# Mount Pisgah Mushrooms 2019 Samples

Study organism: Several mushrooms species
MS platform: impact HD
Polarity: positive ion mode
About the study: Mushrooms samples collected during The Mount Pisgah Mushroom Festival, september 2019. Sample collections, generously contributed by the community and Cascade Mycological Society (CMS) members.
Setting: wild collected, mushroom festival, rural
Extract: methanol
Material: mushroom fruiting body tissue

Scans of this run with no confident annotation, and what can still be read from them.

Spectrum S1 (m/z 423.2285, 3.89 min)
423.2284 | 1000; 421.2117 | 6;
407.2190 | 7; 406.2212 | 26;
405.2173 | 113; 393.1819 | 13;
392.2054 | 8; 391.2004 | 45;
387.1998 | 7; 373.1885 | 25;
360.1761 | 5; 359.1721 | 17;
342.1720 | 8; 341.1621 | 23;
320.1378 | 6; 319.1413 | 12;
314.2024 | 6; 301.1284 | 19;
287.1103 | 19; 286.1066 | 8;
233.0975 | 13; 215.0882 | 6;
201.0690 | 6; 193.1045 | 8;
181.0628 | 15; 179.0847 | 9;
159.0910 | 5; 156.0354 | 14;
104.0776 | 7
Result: Best ion formula, uncertain: C25H31N2O4+. (p = 0.63).
Peak formulas, by exact mass: 159.0910 C10H11N2+; 179.0847 C14H11+; 201.0690 C16H9+; 286.1066 C16H16NO4+ (loss of C9H15N); 341.1621 C20H23NO4+•; 391.2004 C24H27N2O3+ (loss of CH4O); 393.1819 C23H25N2O4+ (loss of C2H6); 405.2173 C25H29N2O3+ (loss of H2O); 423.2284 precursor

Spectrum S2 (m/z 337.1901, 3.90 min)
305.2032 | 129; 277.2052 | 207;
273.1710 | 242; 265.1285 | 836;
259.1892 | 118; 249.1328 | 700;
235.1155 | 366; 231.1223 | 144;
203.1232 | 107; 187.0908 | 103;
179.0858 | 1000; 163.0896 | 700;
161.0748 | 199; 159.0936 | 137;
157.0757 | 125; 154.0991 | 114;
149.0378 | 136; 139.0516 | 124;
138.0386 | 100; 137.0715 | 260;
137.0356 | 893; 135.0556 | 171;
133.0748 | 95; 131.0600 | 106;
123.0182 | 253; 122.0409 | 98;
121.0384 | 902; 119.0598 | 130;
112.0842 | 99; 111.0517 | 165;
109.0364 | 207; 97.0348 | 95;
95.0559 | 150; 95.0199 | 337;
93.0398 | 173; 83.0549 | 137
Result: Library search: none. No confident formula. Small ions: 157.0757 C10H9N2+, 131.0600 C8H7N2+, 123.0182 C5H3N2O2+, 119.0598 C7H7N2+.

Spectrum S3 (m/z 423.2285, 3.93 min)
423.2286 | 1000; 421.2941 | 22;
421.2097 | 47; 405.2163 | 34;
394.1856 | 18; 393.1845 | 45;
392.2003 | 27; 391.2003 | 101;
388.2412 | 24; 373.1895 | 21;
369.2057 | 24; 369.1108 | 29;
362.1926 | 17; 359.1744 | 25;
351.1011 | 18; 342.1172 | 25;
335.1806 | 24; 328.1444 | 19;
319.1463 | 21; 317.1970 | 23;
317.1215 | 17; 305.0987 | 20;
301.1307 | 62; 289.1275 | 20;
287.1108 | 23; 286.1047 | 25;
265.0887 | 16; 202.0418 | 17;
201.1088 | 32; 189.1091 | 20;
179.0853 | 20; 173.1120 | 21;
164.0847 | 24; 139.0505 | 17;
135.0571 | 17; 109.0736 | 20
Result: Best ion formula, uncertain: C25H31N2O4+.

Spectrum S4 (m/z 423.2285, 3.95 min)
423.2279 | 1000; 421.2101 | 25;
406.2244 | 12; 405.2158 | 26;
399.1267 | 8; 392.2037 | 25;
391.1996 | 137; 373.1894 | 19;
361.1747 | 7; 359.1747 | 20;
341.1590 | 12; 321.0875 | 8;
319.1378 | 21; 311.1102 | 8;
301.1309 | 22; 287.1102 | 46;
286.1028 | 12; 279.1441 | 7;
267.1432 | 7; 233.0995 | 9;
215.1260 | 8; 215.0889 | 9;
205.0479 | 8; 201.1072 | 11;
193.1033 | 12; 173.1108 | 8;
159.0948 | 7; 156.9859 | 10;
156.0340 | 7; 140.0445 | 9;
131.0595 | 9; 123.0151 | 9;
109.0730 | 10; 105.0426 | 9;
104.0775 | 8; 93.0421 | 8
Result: Best ion formula, uncertain: C25H31N2O4+. (p = 0.58).
Peak formulas, by exact mass: 131.0595 C8H7N2+; 301.1309 C17H19NO4+•; 359.1747 C23H23N2O2+ (loss of C2H8O2); 373.1894 C24H25N2O2+ (loss of CH6O2); 391.1996 C24H27N2O3+ (loss of CH4O); 405.2158 C25H29N2O3+ (loss of H2O); 423.2279 precursor

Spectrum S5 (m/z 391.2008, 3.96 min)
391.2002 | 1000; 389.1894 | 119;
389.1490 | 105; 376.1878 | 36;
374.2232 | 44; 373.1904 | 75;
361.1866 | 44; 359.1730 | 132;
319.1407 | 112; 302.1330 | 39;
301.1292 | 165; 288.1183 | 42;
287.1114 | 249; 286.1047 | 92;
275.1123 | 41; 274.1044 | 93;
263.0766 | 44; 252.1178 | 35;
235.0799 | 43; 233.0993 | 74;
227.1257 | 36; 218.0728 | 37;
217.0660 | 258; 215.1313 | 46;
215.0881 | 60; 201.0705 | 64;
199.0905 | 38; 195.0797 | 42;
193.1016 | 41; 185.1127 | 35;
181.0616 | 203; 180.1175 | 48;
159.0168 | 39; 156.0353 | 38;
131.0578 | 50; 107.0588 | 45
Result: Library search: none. No confident formula. Neutral losses: H2O to 373.1904, CH4O to 359.1730.

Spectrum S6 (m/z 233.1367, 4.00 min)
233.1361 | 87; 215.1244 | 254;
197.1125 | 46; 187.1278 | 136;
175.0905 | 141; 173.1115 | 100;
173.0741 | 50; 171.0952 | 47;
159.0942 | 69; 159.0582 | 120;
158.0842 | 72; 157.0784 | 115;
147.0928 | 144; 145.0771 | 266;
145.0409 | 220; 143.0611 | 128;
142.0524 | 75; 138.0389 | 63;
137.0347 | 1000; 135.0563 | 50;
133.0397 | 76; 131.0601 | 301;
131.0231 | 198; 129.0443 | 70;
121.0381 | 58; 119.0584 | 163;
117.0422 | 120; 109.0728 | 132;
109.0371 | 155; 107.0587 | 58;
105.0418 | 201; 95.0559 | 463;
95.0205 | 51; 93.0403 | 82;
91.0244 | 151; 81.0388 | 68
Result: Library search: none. No confident formula.

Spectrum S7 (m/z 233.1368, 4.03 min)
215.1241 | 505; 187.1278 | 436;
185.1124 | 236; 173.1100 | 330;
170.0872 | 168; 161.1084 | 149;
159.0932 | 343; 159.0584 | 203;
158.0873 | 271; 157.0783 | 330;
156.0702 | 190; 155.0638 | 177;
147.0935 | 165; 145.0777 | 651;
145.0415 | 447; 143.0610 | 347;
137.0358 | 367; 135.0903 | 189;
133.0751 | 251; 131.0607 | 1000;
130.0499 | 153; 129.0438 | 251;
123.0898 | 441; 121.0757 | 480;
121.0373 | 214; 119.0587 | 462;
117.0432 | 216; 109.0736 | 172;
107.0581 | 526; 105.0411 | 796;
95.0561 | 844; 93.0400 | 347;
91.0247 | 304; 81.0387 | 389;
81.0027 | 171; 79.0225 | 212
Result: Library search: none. No confident formula. Small ions: 121.0757 C7H9N2+.

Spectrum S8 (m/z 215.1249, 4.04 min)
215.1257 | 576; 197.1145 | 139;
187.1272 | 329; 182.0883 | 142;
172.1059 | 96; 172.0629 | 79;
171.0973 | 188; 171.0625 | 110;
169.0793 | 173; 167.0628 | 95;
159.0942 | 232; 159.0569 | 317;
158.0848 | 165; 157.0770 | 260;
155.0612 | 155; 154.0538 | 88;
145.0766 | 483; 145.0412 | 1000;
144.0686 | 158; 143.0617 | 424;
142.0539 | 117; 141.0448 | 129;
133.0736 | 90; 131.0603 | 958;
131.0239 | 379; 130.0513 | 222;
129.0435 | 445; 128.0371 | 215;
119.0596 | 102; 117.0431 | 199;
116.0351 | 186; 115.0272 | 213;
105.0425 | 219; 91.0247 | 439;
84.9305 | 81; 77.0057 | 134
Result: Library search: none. No confident formula. Neutral losses: H2O to 197.1145. Small ions: 119.0596 C7H7N2+.

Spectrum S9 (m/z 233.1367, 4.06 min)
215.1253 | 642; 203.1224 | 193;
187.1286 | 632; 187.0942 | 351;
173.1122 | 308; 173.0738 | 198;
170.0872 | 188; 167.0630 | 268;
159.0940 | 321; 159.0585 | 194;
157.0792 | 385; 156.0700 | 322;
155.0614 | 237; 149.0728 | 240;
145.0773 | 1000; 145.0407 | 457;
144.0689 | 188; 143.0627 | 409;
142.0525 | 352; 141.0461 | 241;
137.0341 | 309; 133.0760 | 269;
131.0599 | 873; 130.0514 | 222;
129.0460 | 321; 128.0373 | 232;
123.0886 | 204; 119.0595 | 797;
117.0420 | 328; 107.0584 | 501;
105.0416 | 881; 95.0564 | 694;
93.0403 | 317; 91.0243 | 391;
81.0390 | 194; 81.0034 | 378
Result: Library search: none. No confident formula. Neutral losses: H2O to 215.1253, C2H6O to 187.0942.

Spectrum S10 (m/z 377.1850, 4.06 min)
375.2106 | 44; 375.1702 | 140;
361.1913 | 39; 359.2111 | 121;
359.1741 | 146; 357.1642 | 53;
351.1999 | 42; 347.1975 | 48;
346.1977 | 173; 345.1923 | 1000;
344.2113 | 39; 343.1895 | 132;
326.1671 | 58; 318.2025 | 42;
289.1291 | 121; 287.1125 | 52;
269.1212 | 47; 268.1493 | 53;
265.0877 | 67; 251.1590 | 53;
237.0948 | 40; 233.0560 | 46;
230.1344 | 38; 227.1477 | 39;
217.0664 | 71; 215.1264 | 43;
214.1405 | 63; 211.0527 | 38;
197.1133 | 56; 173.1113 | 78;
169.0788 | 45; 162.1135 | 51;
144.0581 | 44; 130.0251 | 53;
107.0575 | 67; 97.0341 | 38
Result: Best ion formula, uncertain: C21H26N2NaO3+. Another ion of the same compound would help confirm this.

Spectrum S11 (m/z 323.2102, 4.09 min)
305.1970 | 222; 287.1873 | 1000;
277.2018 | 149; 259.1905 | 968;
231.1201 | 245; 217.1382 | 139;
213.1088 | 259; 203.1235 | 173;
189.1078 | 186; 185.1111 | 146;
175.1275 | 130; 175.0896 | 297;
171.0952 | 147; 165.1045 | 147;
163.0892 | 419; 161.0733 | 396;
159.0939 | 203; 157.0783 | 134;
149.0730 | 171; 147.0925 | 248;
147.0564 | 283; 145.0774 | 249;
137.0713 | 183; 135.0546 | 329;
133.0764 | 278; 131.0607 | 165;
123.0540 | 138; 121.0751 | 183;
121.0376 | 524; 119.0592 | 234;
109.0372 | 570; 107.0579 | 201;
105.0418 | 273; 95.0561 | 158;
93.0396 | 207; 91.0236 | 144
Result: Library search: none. No confident formula. Neutral losses: 2 H2O to 287.1873. Small ions: 137.0713 C7H9N2O+, 133.0764 C8H9N2+, 131.0607 C8H7N2+.

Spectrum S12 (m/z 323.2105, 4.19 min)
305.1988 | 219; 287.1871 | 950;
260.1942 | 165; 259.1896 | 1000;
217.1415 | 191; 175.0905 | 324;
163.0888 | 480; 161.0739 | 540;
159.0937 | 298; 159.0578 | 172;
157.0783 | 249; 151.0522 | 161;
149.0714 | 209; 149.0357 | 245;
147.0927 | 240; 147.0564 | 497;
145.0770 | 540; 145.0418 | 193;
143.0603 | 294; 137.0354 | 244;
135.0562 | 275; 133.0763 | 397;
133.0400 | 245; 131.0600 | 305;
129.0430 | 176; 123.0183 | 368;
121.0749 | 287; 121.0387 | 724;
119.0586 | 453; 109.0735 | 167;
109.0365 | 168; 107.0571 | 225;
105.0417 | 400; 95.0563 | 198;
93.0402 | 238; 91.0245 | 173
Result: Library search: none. No confident formula. Neutral losses: H2O to 305.1988. Small ions: 143.0603 C9H7N2+, 133.0763 C8H9N2+, 131.0600 C8H7N2+, 123.0183 C5H3N2O2+.

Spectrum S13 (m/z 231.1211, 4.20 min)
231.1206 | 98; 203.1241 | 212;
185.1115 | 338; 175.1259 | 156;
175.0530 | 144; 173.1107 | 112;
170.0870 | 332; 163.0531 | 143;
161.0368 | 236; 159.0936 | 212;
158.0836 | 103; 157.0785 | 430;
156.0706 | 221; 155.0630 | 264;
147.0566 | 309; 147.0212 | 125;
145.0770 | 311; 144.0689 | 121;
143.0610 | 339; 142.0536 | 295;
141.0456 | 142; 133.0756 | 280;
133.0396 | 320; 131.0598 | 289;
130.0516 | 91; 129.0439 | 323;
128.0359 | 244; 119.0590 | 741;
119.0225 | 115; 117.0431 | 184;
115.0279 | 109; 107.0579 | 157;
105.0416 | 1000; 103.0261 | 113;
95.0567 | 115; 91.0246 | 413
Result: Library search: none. No confident formula. Small ions: 133.0756 C8H9N2+.

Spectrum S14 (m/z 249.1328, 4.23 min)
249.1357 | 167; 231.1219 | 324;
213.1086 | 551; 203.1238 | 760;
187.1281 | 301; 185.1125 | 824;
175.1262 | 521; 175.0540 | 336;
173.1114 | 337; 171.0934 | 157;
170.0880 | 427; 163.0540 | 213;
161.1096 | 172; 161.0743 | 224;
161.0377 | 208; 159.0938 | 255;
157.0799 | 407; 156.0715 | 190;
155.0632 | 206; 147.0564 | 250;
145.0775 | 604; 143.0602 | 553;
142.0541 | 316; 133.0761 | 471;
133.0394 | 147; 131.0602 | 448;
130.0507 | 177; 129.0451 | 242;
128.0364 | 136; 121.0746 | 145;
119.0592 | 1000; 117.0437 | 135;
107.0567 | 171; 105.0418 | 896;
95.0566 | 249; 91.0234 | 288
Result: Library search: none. No confident formula. Neutral losses: H2O to 231.1219. Small ions: 143.0602 C9H7N2+, 133.0761 C8H9N2+, 131.0602 C8H7N2+.

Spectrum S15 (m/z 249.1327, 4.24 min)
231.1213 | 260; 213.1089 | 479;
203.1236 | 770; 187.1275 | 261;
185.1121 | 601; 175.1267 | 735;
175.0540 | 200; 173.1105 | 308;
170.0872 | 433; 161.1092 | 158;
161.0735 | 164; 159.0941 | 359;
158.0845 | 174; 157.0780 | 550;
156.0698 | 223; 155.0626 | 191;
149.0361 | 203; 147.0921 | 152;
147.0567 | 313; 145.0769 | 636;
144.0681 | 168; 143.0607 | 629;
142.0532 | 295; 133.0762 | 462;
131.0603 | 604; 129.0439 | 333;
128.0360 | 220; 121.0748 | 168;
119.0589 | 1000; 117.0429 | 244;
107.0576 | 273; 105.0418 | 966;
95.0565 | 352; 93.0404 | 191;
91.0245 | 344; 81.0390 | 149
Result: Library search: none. No confident formula. Neutral losses: H2O to 231.1213. Small ions: 131.0603 C8H7N2+, 129.0439 C8H5N2+.

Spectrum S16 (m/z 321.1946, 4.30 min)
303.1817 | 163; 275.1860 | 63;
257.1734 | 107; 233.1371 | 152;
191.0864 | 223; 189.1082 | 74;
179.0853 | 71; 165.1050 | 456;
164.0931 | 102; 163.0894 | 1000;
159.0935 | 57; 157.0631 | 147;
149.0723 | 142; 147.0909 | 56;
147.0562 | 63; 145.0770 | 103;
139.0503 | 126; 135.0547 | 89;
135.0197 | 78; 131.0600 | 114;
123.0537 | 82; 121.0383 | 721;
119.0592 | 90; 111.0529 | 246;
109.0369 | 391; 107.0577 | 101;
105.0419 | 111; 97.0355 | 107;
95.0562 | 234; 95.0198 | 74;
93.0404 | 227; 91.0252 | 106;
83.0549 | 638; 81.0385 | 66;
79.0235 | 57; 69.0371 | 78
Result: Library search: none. No confident formula. Small ions: 147.0909 C9H11N2+, 131.0600 C8H7N2+.
